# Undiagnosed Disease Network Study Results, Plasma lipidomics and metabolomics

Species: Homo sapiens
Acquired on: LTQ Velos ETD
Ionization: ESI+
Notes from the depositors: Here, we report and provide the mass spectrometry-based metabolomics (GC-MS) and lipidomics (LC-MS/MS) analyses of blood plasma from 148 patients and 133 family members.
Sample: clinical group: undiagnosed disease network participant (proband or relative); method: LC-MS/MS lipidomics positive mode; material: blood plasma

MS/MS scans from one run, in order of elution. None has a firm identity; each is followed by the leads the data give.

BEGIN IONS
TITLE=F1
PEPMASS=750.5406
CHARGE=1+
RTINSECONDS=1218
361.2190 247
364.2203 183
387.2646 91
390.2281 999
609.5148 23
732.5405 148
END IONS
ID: Ion formula probably C43H77NO7P+. This scan alone may not settle the call.

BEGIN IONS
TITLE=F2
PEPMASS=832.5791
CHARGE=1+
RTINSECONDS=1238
146.9819 417 C2H5NaO4P+
341.3053 74 C21H41O3+
489.2382 44 C25H39NaO6P+
627.5356 146 C41H71O4+
649.5165 999
650.5226 67
773.5090 173 C43H75NaO8P+ (loss of C3H9N)
832.5828 48 C46H84NNaO8P+ (precursor)
END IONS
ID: A weak lead: PC 38:4, C46H84NO8P, [M+Na]+. (p = 0.50)

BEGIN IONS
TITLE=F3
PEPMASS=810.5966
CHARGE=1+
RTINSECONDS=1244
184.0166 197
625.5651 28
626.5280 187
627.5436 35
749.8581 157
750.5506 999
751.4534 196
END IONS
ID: Ion formula probably C46H85NO8P+.
